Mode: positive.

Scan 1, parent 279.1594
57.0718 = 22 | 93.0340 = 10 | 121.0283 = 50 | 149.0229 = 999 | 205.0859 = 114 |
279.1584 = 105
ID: Likely formula C16H22O4 ([M+H]+, ion C16H23O4+). Class: Benzene and substituted derivatives. Retention time: 66 s.
Annotated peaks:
- 121.0283: C7H5O2+
- 149.0229: C8H5O3+
- 205.0859: C12H13O3+ (loss of C4H10O)
- 279.1584: precursor
Candidates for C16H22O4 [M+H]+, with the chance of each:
- Octyl hydrogen phthalate, CCCCCCCCOC(=O)c1ccccc1C(=O)O 0.30
- Dibutyl phthalate, CCCCOC(=O)c1ccccc1C(=O)OCCCC 0.15
- Diisobutyl phthalate, CC(C)COC(=O)c1ccccc1C(=O)OCC(C)C 0.05
- Butyl isobutyl phthalate, CCCCOC(=O)c1ccccc1C(=O)OCC(C)C 0.03
- other 0.47

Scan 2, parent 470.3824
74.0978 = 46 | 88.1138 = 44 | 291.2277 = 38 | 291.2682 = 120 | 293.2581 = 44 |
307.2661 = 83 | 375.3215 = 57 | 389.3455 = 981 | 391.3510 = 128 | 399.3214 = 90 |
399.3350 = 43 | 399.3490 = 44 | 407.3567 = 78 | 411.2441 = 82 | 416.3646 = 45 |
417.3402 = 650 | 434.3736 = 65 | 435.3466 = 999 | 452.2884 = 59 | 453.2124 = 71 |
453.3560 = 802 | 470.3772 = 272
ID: Best ion formula, uncertain: C27H52NO5+. This scan alone may not settle the call. Retention time: 71 s.
Annotated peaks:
- 291.2682: C20H35O+
- 435.3466: C27H47O4+ (loss of H2O + NH3)
- 453.3560: C27H49O5+ (loss of NH3)

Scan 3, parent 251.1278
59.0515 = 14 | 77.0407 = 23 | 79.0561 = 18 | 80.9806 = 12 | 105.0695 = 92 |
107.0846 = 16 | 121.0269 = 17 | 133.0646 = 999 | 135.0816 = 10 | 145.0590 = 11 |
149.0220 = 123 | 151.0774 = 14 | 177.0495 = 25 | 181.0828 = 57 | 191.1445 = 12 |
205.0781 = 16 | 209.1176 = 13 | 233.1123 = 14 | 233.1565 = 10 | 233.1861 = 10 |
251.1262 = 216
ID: Likely formula C14H18O4 ([M+H]+, ion C14H19O4+). This scan alone may not settle the call. Retention time: 58 s.
Annotated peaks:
- 105.0695: C8H9+
- 133.0646: C9H9O+
- 251.1262: precursor
Candidates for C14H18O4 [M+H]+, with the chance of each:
- 2-methylpropanoyloxymethyl 4-ethylbenzoate, CCc1ccc(C(=O)OCOC(=O)C(C)C)cc1 0.13
- other 0.87

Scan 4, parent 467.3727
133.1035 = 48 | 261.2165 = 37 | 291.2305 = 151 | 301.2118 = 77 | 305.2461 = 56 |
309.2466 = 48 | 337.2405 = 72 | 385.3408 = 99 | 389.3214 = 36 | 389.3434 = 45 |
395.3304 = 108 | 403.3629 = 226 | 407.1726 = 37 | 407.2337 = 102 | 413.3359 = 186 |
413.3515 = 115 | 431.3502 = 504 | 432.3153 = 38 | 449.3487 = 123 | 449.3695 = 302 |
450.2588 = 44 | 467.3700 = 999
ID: Best ion formula, uncertain: C28H51O5+. This scan alone may not settle the call. Retention time: 67 s.

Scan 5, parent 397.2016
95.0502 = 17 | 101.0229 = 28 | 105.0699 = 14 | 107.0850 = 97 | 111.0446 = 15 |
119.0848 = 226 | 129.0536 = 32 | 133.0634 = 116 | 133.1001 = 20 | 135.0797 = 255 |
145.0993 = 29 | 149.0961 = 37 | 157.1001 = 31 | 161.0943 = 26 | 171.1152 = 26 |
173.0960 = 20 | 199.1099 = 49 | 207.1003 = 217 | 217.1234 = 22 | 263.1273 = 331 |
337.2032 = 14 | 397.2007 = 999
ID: Best ion formula, uncertain: C24H29O5+. Retention time: 67 s.
Annotated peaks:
- 101.0229: C4H5O3+
- 105.0699: C8H9+
- 107.0850: C8H11+
- 111.0446: C6H7O2+
- 119.0848: C9H11+
- 129.0536: C6H9O3+
- 135.0797: C9H11O+
- 149.0961: C10H13O+
- 173.0960: C12H13O+
- 207.1003: C12H15O3+
- 217.1234: C14H17O2+
- 263.1273: C15H19O4+
- 397.2007: precursor
Candidates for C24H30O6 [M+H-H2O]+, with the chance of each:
- Dimethyldibenzylidene sorbitol, Cc1ccc(C2OC3COC(c4ccc(C)c(C)c4)OC3C(C(O)CO)O2)cc1C 0.10
- Cc1cc(C)cc(C2OC3COC(c4cc(C)cc(C)c4)OC3C(C(O)CO)O2)c1 0.03
- other 0.87

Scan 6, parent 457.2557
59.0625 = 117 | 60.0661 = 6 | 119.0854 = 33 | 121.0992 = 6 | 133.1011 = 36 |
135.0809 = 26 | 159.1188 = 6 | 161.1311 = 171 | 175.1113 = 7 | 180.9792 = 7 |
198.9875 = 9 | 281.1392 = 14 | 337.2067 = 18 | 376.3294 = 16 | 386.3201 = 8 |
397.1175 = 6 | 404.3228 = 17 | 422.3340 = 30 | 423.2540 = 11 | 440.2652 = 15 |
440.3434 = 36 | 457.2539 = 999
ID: By mass alone: 135.0809 C9H11O+, 133.1011 C10H13+, 119.0854 C9H11+. No formula scored well. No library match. Retention time: 59 s.

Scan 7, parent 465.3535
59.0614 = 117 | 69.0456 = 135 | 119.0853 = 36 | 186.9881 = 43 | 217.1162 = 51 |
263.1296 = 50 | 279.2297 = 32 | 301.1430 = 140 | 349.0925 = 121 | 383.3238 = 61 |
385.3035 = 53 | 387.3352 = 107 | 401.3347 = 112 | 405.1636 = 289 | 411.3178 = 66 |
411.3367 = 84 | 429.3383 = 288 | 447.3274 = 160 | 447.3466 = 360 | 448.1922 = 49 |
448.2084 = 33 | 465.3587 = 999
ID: Losses from the precursor: CH2O2 + H2O to 401.3347. By mass alone: 119.0853 C9H11+, 69.0456 C3H5N2+. No formula scored well. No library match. Retention time: 59 s.

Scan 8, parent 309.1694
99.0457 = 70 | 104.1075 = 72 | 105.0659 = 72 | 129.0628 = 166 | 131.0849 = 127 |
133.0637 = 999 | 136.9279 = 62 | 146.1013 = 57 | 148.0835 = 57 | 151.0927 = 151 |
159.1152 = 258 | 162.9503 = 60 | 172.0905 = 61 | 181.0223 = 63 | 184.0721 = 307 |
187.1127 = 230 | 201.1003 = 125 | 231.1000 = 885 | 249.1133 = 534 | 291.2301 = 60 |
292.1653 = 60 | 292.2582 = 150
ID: By mass alone: 131.0849 C10H11+, 104.1075 C5H14NO+. No formula scored well. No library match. Retention time: 76 s.

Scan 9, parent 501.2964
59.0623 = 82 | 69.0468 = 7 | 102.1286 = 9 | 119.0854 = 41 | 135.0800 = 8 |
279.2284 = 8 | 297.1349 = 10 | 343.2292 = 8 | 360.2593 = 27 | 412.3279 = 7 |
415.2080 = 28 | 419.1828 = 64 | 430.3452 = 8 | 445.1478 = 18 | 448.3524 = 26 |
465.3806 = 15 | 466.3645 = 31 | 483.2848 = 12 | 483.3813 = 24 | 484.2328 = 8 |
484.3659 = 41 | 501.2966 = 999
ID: Losses from the precursor: H2O to 483.2848. By mass alone: 119.0854 C9H11+, 102.1286 C6H16N+. No formula scored well. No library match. Retention time: 62 s.

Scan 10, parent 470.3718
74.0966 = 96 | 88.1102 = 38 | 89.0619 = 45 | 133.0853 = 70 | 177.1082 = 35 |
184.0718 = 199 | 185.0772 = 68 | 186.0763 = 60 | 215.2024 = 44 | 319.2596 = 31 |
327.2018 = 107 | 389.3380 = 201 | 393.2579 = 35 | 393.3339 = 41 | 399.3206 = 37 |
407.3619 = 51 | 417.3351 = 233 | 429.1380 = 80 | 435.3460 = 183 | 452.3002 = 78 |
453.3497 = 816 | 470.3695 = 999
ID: Best ion formula, uncertain: C23H52NO8+. This scan alone may not settle the call. Retention time: 59 s.

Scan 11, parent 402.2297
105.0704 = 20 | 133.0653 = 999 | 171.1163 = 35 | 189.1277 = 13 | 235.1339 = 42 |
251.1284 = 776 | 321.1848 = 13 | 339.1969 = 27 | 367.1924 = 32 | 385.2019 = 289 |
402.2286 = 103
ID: Best ion formula, uncertain: C23H32NO5+. Retention time: 56 s.
Annotated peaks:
- 133.0653: C9H9O+
- 235.1339: C14H19O3+
- 251.1284: C14H19O4+
- 385.2019: C23H29O5+ (loss of NH3)
- 402.2286: precursor

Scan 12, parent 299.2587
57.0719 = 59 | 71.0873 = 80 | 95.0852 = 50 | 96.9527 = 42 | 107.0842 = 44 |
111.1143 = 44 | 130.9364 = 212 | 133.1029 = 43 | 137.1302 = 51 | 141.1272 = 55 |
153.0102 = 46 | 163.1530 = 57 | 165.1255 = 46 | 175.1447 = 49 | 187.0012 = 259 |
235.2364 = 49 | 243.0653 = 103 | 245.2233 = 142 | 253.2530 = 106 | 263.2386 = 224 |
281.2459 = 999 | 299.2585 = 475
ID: Likely formula C18H34O3 ([M+H]+, ion C18H35O3+). This scan alone may not settle the call. Retention time: 66 s.
Annotated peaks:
- 95.0852: C7H11+
- 141.1272: C9H17O+
- 253.2530: C17H33O+ (loss of CH2O2)
- 281.2459: C18H33O2+ (loss of H2O)
- 299.2585: precursor
Candidates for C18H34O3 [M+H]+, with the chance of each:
- 10-Oxooctadecanoic acid, CCCCCCCCC(=O)CCCCCCCCC(=O)O 0.12
- 12-Oxooctadecanoic acid, CCCCCCC(=O)CCCCCCCCCCC(=O)O 0.06
- 4-Oxooctadecanoic acid, CCCCCCCCCCCCCCC(=O)CCC(=O)O 0.03
- other 0.79

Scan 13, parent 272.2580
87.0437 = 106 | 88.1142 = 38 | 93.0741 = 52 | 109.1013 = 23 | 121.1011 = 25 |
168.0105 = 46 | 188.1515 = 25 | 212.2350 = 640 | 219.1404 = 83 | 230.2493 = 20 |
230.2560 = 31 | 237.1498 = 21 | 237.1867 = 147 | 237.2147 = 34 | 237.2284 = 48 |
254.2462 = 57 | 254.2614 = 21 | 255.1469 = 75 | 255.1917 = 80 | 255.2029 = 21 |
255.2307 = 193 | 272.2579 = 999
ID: Composition C16H34NO2+; not identified further. This scan alone may not settle the call. Retention time: 71 s.

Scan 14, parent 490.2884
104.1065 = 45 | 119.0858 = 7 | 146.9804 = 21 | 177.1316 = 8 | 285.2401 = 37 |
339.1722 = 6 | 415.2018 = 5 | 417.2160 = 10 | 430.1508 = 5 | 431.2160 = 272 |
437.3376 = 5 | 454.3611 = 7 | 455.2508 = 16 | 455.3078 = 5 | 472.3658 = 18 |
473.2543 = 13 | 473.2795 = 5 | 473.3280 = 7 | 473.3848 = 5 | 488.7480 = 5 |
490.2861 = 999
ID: By mass alone: 104.1065 C5H14NO+. Often a marker: 104.1065 (choline); isomers are possible. No formula scored well. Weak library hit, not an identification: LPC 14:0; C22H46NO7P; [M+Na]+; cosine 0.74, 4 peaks. Retention time: 67 s.

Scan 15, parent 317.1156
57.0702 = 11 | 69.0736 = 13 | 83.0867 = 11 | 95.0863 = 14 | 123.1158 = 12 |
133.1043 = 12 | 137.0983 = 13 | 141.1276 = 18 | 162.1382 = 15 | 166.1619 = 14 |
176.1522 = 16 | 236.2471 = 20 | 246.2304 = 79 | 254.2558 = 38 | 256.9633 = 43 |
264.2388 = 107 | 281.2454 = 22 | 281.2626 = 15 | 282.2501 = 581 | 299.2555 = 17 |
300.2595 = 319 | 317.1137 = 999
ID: Composition C16H22KO4+; not identified further. This ion alone may not settle the call. Retention time: 66 s.

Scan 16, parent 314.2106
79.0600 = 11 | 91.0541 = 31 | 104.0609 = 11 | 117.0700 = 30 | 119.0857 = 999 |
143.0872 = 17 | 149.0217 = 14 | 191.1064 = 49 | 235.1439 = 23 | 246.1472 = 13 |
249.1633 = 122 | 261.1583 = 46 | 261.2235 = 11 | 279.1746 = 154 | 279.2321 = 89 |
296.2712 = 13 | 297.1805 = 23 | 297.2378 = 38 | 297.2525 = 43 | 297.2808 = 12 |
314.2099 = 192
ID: Likely formula C20H24O2 ([M+NH4]+, ion C20H28NO2+). Retention time: 76 s.
Annotated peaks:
- 119.0857: C9H11+
- 191.1064: C12H15O2+
- 249.1633: C19H21+ (loss of CH7NO2)
- 279.1746: C20H23O+ (loss of H2O + NH3)
- 314.2099: precursor

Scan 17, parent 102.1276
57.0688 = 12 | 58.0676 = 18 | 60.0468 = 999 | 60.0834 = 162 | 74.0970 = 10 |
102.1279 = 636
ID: Best ion formula, uncertain: C6H16N+. Retention time: 76 s.

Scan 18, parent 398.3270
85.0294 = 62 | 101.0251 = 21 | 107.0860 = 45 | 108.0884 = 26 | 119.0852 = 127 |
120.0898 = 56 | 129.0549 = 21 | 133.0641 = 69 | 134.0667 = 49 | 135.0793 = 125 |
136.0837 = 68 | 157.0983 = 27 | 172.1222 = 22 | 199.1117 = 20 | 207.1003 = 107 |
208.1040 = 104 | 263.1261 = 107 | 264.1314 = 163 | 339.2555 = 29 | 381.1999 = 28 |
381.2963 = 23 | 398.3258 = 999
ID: Composition C23H44NO4+; not identified further. This scan alone may not settle the call. Retention time: 69 s.

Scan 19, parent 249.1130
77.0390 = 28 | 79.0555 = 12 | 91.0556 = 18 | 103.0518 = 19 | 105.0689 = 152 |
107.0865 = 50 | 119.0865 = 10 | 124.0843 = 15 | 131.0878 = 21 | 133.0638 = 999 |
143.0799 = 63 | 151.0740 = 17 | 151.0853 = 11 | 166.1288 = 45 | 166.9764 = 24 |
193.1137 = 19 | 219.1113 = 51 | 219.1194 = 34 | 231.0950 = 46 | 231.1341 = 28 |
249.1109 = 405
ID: Tentative formulas, best first: C14H17O4+, score 0.83. If right, neutral C14H16O4, [M+H]+. Assuming C14H17O4+: main product ions: 133.0638 C9H9O+, 107.0865 C8H11+, 105.0689 C8H9+. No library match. Retention time: 76 s.

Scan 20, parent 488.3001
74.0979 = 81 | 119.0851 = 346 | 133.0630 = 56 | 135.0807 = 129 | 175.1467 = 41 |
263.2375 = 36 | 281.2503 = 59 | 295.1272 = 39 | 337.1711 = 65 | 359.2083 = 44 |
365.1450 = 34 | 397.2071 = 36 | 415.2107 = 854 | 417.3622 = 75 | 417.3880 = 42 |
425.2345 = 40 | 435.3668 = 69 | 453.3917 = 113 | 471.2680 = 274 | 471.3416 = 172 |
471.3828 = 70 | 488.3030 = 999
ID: Best ion formula, uncertain: C28H42NO6+. This scan alone may not settle the call. Retention time: 70 s.
Annotated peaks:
- 119.0851: C9H11+
- 135.0807: C9H11O+
- 263.2375: C18H31O+
- 415.2107: C24H31O6+ (loss of C4H11N)
- 425.2345: C26H33O5+ (loss of C2H9NO)
- 488.3030: precursor

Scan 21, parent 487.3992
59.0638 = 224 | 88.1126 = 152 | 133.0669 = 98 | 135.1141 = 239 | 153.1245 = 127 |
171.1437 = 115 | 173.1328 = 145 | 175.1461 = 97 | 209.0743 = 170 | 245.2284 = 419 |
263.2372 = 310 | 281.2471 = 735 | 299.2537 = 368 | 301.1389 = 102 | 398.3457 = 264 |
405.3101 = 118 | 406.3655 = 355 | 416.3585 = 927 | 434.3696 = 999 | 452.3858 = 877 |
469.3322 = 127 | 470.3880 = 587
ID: By mass alone: 173.1328 C13H17+, 88.1126 C5H14N+. No formula scored well. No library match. Retention time: 72 s.

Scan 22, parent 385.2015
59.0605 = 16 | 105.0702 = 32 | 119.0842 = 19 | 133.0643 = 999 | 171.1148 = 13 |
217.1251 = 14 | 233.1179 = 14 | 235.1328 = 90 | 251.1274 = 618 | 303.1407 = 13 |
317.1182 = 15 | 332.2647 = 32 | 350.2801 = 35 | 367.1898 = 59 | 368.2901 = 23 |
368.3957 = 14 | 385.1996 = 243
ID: Likely formula C23H28O5 ([M+H]+, ion C23H29O5+). Retention time: 61 s.
Annotated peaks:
- 133.0643: C9H9O+
- 235.1328: C14H19O3+
- 251.1274: C14H19O4+
- 367.1898: C23H27O4+ (loss of H2O)
- 385.1996: precursor

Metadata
Sample metadata: run type: pooled QC
Study: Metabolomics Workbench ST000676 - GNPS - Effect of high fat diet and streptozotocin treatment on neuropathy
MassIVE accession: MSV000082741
